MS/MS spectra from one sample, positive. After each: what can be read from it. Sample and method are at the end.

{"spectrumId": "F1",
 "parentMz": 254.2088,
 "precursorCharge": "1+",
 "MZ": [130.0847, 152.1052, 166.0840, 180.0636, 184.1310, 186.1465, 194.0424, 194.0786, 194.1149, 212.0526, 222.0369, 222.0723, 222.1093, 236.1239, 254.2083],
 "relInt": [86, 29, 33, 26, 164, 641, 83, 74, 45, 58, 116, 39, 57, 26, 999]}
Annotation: Best ion formula, uncertain: C15H28NO2+. Estimated probability 0.82. tR 4.8 min.
Annotated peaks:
254.2083 C15H28NO2+ (precursor)
186.1465 C10H20NO2+
184.1310 C10H18NO2+
152.1052 C9H14NO+
130.0847 C6H12NO2+

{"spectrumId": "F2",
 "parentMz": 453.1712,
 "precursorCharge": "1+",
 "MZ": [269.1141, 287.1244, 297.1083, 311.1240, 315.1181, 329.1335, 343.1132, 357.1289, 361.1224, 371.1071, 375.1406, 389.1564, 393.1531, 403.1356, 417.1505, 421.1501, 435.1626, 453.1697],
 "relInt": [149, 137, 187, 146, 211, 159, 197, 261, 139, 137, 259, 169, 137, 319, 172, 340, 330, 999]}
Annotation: Ion C22H29O10+, likely [M+H]+ of C22H28O10; structure open. Estimated probability 0.83. tR 4.8 min.
Annotated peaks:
453.1697 C22H29O10+ (precursor)
417.1505 C22H25O8+
375.1406 C20H23O7+
371.1071 C20H19O7+
357.1289 C20H21O6+
343.1132 C19H19O6+
329.1335 C19H21O5+
315.1181 C18H19O5+
311.1240 C19H19O4+
287.1244 C17H19O4+
269.1141 C17H17O3+

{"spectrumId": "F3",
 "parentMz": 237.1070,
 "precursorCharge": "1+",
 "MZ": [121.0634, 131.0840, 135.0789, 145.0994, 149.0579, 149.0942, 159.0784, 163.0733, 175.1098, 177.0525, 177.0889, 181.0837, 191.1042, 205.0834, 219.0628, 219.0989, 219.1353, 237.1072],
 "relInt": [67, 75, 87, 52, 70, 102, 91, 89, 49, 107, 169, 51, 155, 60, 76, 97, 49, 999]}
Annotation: Ion C11H18NaO4+, likely [M+Na]+ of C11H18O4; structure open. Another ion of the same compound would help confirm this. Estimated probability 0.89. tR 4.8 min.
Annotated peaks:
237.1072 C11H18NaO4+ (precursor)
181.0837 C10H13O3+
177.0889 C11H13O2+
163.0733 C10H11O2+
159.0784 C11H11O+
149.0942 C10H13O+
149.0579 C9H9O2+
145.0994 C11H13+
135.0789 C9H11O+
131.0840 C10H11+
121.0634 C8H9O+

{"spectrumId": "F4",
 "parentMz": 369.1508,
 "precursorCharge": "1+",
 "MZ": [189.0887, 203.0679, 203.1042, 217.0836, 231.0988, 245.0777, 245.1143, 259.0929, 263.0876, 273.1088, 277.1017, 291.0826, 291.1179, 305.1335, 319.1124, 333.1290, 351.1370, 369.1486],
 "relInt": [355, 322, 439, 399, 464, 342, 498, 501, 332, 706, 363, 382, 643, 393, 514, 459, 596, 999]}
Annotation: Ion C18H25O8+, likely [M+H]+ of C18H24O8; structure open. Estimated probability 0.90. tR 4.2 min.
Annotated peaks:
369.1486 C18H25O8+ (precursor)
333.1290 C18H21O6+
291.0826 C15H15O6+
273.1088 C16H17O4+
263.0876 C14H15O5+
259.0929 C15H15O4+
245.1143 C15H17O3+
231.0988 C14H15O3+
217.0836 C13H13O3+
203.1042 C13H15O2+
203.0679 C12H11O3+
189.0887 C12H13O2+

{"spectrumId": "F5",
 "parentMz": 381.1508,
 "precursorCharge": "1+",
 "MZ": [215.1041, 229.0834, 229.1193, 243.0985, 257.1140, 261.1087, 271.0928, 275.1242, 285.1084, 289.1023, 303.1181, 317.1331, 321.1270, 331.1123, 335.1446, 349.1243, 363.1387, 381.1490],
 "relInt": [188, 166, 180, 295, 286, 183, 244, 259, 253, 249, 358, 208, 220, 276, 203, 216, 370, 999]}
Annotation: Ion C19H25O8+, likely [M+H]+ of C19H24O8; structure open. Estimated probability 0.88. tR 4.8 min.
Annotated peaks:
381.1490 C19H25O8+ (precursor)
363.1387 C19H23O7+
349.1243 C18H21O7+
335.1446 C18H23O6+
285.1084 C17H17O4+
275.1242 C16H19O4+
271.0928 C16H15O4+
261.1087 C15H17O4+
257.1140 C16H17O3+
243.0985 C15H15O3+
229.1193 C15H17O2+
229.0834 C14H13O3+
215.1041 C14H15O2+

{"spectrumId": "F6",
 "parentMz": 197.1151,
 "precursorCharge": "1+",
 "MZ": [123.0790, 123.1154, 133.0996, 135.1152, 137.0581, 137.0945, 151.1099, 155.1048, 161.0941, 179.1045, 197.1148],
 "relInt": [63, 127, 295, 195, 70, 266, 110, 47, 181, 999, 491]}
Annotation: Likely Loliolide, CC1(C)CC(O)CC2(C)OC(=O)C=C12 (C11H16O3, [M+H]+). Class: Benzofurans. Estimated probability 0.84. tR 4.5 min.
Annotated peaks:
197.1148 C11H17O3+ (precursor)
179.1045 C11H15O2+
161.0941 C11H13O+
155.1048 C9H15O2+
151.1099 C10H15O+
137.0945 C9H13O+
137.0581 C8H9O2+
135.1152 C10H15+
133.0996 C10H13+
123.1154 C9H15+
123.0790 C8H11O+
Structure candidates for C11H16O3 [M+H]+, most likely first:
Loliolide, CC1(C)CC(O)CC2(C)OC(=O)C=C12: 0.84
not listed: 0.16

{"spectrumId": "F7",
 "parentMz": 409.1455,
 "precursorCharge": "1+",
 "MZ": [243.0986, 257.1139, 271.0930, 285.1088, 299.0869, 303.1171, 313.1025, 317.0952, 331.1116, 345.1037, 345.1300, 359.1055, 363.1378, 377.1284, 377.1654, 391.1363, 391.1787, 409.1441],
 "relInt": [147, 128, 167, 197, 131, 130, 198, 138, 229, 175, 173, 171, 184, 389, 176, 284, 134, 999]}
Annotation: Ion formula C20H25O9+; adduct and structure open. This scan alone may not settle the call. tR 4.2 min.

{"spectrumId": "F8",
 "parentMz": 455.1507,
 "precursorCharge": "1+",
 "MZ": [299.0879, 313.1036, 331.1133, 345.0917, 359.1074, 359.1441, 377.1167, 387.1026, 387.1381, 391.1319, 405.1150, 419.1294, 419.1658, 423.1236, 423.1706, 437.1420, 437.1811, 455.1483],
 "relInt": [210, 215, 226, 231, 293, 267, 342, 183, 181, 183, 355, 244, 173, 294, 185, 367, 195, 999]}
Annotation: Ion C21H27O11+, likely [M+H]+ of C21H26O11; structure open. Estimated probability 0.85. tR 4.2 min.
Annotated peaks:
455.1483 C21H27O11+ (precursor)
423.1236 C20H23O10+
419.1294 C21H23O9+
387.1026 C20H19O8+
359.1441 C20H23O6+
359.1074 C19H19O7+
331.1133 C18H19O6+
313.1036 C18H17O5+

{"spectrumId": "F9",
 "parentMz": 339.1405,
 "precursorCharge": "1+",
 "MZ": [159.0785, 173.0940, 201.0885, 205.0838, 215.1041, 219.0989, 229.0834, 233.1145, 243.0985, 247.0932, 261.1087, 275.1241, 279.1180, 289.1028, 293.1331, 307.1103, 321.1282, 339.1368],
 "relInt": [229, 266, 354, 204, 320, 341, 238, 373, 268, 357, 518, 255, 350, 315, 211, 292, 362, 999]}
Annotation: Mass differences fit CH2O2 + H2O to 275.1241, C6H12O6 to 159.0785. tR 4.7 min.

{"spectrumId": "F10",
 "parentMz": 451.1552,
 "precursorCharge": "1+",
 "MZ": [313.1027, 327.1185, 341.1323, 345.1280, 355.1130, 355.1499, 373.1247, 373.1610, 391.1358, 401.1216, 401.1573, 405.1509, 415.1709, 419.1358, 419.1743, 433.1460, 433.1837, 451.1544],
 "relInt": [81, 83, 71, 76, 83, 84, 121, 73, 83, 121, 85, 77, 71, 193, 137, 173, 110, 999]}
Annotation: Ion formula C22H27O10+; adduct and structure open. tR 4.8 min.

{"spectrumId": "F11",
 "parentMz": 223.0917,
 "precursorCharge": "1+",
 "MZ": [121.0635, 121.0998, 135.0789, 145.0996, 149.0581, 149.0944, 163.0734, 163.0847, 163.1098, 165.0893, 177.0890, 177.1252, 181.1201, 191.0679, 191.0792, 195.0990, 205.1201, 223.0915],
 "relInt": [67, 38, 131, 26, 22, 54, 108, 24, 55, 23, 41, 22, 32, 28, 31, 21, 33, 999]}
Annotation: Ion C10H16NaO4+, likely [M+Na]+ of C10H16O4; structure open. Estimated probability 0.83. tR 4.9 min.
Annotated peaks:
223.0915 C10H16NaO4+ (precursor)
165.0893 C10H13O2+
163.0734 C10H11O2+
149.0944 C10H13O+
149.0581 C9H9O2+
135.0789 C9H11O+
121.0998 C9H13+
121.0635 C8H9O+
Structure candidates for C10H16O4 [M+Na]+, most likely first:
Camphoric acid, CC1(C(=O)O)CCC(C(=O)O)C1(C)C: 0.09
not listed: 0.91

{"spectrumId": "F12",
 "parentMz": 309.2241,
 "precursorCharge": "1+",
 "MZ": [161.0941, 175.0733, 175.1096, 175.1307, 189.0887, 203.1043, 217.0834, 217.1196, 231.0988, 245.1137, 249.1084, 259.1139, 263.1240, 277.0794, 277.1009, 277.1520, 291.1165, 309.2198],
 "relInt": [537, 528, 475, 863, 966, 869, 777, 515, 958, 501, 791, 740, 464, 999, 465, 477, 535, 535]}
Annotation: Ion formula C15H33O6+; adduct and structure open. This scan alone may not settle the call. Much of the strong signal is not assigned to this ion. tR 4.7 min.

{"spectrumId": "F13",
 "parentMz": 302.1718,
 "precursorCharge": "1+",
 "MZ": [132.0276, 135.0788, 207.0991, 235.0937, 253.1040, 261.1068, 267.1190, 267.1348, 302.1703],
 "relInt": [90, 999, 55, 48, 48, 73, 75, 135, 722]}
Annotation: Ion C18H24NO3+, likely [M+NH4]+ of C18H20O3; structure open. Estimated probability 0.79. tR 5.0 min.
Annotated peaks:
302.1703 C18H24NO3+ (precursor)
267.1348 C18H19O2+
207.0991 C12H15O3+
135.0788 C9H11O+
Structure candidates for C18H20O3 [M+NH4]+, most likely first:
4-[2-[4-(oxiran-2-ylmethoxy)phenyl]propan-2-yl]phenol, CC(C)(c1ccc(O)cc1)c1ccc(OCC2CO2)cc1: 0.27
not listed: 0.73

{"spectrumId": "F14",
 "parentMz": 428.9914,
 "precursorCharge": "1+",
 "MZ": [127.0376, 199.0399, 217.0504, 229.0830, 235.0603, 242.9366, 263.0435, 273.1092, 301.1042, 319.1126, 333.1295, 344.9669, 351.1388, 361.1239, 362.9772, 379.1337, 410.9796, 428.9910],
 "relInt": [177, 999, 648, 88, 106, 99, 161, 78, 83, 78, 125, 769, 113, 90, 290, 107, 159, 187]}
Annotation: Mass differences fit H2O to 410.9796. By mass alone: 127.0376 C6H7O3+. tR 4.7 min.

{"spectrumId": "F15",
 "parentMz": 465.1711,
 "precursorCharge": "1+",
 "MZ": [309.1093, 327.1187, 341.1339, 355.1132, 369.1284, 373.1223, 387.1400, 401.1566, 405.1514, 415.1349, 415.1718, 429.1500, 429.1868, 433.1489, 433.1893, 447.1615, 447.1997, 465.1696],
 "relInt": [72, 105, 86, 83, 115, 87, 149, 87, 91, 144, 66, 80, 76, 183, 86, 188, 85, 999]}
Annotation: Ion C23H29O10+, likely [M+H]+ of C23H28O10; structure open. tR 5.0 min.

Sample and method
Instrument: Orbitrap Fusion
Study design: Interlaboratory comparison of LC-MS profiling of marine dissolved organic matter and algal extracts. Samples include algal extract alone, a marine DOM matrix, and mixtures of algal extract with the matrix at different proportions.
Preparation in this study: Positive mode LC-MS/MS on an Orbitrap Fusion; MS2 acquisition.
Method: positive mode, MS2, Orbitrap Fusion
Study: DOM Interlab-LCMS 2021 - lab20
